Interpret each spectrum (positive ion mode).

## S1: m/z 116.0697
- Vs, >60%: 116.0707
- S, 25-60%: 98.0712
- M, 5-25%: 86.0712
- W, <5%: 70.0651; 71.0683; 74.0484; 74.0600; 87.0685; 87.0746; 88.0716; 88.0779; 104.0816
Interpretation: Neutral losses: C2H2O to 74.0600. Fragments with one fitting formula: 86.0712 C3H8N3+, 74.0600 C3H8NO+. Retention 105 s.

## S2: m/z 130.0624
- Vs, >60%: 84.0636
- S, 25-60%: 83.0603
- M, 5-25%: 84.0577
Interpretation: Neutral losses: CH2O2 to 84.0577. Fragments with one fitting formula: 83.0603 C4H7N2+. Retention 107 s.

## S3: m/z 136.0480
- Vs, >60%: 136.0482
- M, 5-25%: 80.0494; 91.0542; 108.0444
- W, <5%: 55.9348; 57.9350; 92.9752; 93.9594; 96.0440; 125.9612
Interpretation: Reads as inorganic or metal-containing ion. A better scan would help confirm this. Retention 109 s.

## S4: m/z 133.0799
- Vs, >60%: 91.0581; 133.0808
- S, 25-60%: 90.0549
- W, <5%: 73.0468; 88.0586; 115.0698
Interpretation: Composition C4H10N3O2+; not identified further. What was isolated is the M+1 isotope of that ion. Retention 109 s.

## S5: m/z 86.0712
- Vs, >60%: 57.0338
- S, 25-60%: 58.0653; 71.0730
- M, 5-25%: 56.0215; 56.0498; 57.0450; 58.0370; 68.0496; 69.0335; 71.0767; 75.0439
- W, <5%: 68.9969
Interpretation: Best ion formula, uncertain: C3H8N3+. Retention 110 s.

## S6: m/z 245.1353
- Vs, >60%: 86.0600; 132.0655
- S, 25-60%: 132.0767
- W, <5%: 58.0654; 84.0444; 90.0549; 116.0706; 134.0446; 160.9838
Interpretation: Best ion formula, uncertain: C8H17N6O3+. Another ion of the same compound would help confirm this. Retention 110 s.
Annotated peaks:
- m/z 132.0767 C4H10N3O2+ (loss of C4H7N3O)
- m/z 132.0655 C5H10NO3+ (loss of C3H7N5)
- m/z 86.0600 C4H8NO+ (loss of C4H9N5O2)

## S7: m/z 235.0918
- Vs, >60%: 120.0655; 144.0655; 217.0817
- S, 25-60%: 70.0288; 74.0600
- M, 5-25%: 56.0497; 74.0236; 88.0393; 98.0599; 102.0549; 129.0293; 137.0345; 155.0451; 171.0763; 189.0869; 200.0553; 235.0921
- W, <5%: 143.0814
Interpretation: [M+H]+ of C8H14N2O6; a weak lead is beta-aspartyl-threonine, CC(O)C(NC(=O)CC(N)C(=O)O)C(=O)O or something close to it. Retention 110 s.
Possible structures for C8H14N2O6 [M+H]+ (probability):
- beta-aspartyl-threonine, CC(O)C(NC(=O)CC(N)C(=O)O)C(=O)O: 0.38
- aspartylthreonine, CC(O)C(NC(=O)C(N)CC(=O)O)C(=O)O: 0.09
- other: 0.53
Annotated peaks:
- m/z 235.0921 C8H15N2O6+ precursor
- m/z 217.0817 C8H13N2O5+ (loss of H2O)
- m/z 200.0553 C8H10NO5+ (loss of H2O + NH3)
- m/z 189.0869 C7H13N2O4+ (loss of CH2O2)
- m/z 171.0763 C7H11N2O3+ (loss of CH2O2 + H2O)
- m/z 155.0451 C6H7N2O3+ (loss of C2H8O3)
- m/z 144.0655 C6H10NO3+ (loss of C2H5NO3)
- m/z 143.0814 C6H11N2O2+ (loss of C2H4O4)
- m/z 137.0345 C6H5N2O2+ (loss of C2H10O4)
- m/z 129.0293 C4H5N2O3+ (loss of C4H10O3)
- m/z 120.0655 C4H10NO3+ (loss of C4H5NO3)
- m/z 102.0549 C4H8NO2+ (loss of C4H7NO4)
- m/z 98.0599 C5H8NO+ (loss of C3H7NO5)
- m/z 88.0393 C3H6NO2+ (loss of C5H9NO4)
- m/z 74.0600 C3H8NO+ (loss of C5H7NO5)
- m/z 74.0236 C2H4NO2+ (loss of C6H11NO4)
- m/z 70.0288 C3H4NO+ (loss of C5H11NO5)
- m/z 56.0497 C3H6N+ (loss of C5H9NO6)

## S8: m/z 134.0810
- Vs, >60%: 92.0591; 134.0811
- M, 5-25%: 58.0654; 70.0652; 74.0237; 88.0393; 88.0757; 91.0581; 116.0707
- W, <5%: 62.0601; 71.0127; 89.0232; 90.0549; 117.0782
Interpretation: Ion C5H12NO3+, likely [M+H]+ of C5H11NO3; structure open. Retention 111 s.

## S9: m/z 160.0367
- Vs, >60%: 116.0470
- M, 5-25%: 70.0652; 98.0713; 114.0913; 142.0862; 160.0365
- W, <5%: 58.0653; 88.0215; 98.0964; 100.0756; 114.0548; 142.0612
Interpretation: Ion C7H7NNaO2+, likely [M+Na]+ of C7H7NO2; structure open. A better scan would help confirm this. Retention 111 s.
Annotated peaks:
- m/z 160.0365 C7H7NNaO2+ precursor
- m/z 116.0470 C6H7NNa+ (loss of CO2)

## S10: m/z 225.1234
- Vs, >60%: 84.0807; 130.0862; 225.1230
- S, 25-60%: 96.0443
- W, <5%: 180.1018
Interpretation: Composition C11H17N2O3+; not identified further. Class: Carboxylic acids and derivatives. Retention 111 s.
Possible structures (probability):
- 2-amino-6-(3-hydroxypyridin-1-ium-1-yl)hexanoic acid, NC(CCCC[n+]1cccc(O)c1)C(=O)O as [M]+: 0.30
- NC(CCCCn1ccc(=O)cc1)C(=O)O as [M+H]+ (in silico): 0.04
- other: 0.66
Annotated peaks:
- m/z 225.1230 C11H17N2O3+ precursor
- m/z 180.1018 C10H14NO2+ (loss of CH3NO)
- m/z 130.0862 C6H12NO2+ (loss of C5H5NO)
- m/z 96.0443 C5H6NO+ (loss of C6H11NO2)
- m/z 84.0807 C5H10N+ (loss of C6H7NO3)

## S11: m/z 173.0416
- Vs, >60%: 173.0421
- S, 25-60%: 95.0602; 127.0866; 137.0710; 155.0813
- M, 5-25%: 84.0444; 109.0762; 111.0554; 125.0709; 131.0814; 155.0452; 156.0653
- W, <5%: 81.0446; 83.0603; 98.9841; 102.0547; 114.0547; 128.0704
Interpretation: Fragments with one fitting formula: 81.0446 C4H5N2+. Retention 113 s.

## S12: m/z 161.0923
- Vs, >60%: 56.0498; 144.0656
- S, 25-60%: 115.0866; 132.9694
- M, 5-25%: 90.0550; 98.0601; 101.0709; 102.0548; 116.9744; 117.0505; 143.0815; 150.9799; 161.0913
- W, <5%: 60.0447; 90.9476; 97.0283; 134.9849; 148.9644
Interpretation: [M+H]+ of C6H12N2O3; best candidate, uncertain: 4-Acetamido-2-aminobutanoic acid, CC(=O)NCCC(N)C(=O)O. Class: Carboxylic acids and derivatives. Retention 113 s.
Possible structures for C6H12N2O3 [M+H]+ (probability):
- 4-Acetamido-2-aminobutanoic acid, CC(=O)NCCC(N)C(=O)O: 0.61
- 2-acetamido-4-aminobutanoic acid, CC(=O)NC(CCN)C(=O)O: 0.08
- other: 0.31
Annotated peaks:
- m/z 161.0913 C6H13N2O3+ precursor
- m/z 144.0656 C6H10NO3+ (loss of NH3)
- m/z 143.0815 C6H11N2O2+ (loss of H2O)
- m/z 115.0866 C5H11N2O+ (loss of CH2O2)
- m/z 102.0548 C4H8NO2+ (loss of C2H5NO)
- m/z 101.0709 C4H9N2O+ (loss of C2H4O2)
- m/z 98.0601 C5H8NO+ (loss of CH5NO2)
- m/z 97.0283 C5H5O2+ (loss of CH8N2O)
- m/z 90.0550 C3H8NO2+ (loss of C3H5NO)
- m/z 56.0498 C3H6N+ (loss of C3H7NO3)

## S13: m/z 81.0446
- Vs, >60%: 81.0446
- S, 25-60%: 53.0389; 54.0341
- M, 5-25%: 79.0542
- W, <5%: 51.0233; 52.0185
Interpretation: Composition C4H5N2+; not identified further. Retention 113 s.

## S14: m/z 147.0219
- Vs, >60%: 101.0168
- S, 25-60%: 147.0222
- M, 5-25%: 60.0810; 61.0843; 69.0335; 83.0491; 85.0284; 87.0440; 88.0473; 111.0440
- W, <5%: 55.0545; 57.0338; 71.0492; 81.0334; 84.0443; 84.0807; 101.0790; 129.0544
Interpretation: Ion C4H7N2O2S+, likely [M+H]+ of C4H6N2O2S; structure open. Class: Carboxylic acids and derivatives. Retention 114 s.
Possible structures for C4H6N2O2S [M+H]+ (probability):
- 2-Aminothiazoline-4-carboxylic acid, NC1=NC(C(=O)O)CS1: 0.44
- other: 0.56
Annotated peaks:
- m/z 147.0222 C4H7N2O2S+ precursor
- m/z 101.0168 C3H5N2S+ (loss of CH2O2)
- m/z 87.0440 C4H7O2+ (loss of N2S)
- m/z 85.0284 C4H5O2+ (loss of H2N2S)
- m/z 69.0335 C4H5O+ (loss of H2N2OS)

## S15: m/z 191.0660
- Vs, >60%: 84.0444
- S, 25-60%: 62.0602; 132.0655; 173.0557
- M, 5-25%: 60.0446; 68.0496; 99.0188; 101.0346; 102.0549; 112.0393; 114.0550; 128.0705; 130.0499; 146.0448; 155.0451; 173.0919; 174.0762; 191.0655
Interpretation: [M+H]+ of C6H10N2O5; a weak lead is 5-[(1S,2R)-1,2,3-trihydroxypropyl]imidazolidine-2,4-dione, O=C1NC(=O)C(C(O)C(O)CO)N1 or something close to it. Retention 115 s.
Possible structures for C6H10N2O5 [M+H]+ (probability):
- 5-[(1S,2R)-1,2,3-trihydroxypropyl]imidazolidine-2,4-dione, O=C1NC(=O)C(C(O)C(O)CO)N1: 0.26
- other: 0.74
Annotated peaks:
- m/z 191.0655 C6H11N2O5+ precursor
- m/z 173.0557 C6H9N2O4+ (loss of H2O)
- m/z 155.0451 C6H7N2O3+ (loss of 2 H2O)
- m/z 146.0448 C5H8NO4+ (loss of CH3NO)
- m/z 132.0655 C5H10NO3+ (loss of CHNO2)
- m/z 130.0499 C5H8NO3+ (loss of CH3NO2)
- m/z 114.0550 C5H8NO2+ (loss of CH3NO3)
- m/z 112.0393 C5H6NO2+ (loss of CH5NO3)
- m/z 102.0549 C4H8NO2+ (loss of C2H3NO3)
- m/z 101.0346 C3H5N2O2+ (loss of C3H6O3)
- m/z 99.0188 C3H3N2O2+ (loss of C3H8O3)
- m/z 84.0444 C4H6NO+ (loss of C2H5NO4)
- m/z 68.0496 C4H6N+ (loss of C2H5NO5)
- m/z 62.0602 C2H8NO+ (loss of C4H3NO4)
- m/z 60.0446 C2H6NO+ (loss of C4H5NO4)

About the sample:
Organism: Homo sapiens
Treatment: nonsmokers
Material: urine
Method: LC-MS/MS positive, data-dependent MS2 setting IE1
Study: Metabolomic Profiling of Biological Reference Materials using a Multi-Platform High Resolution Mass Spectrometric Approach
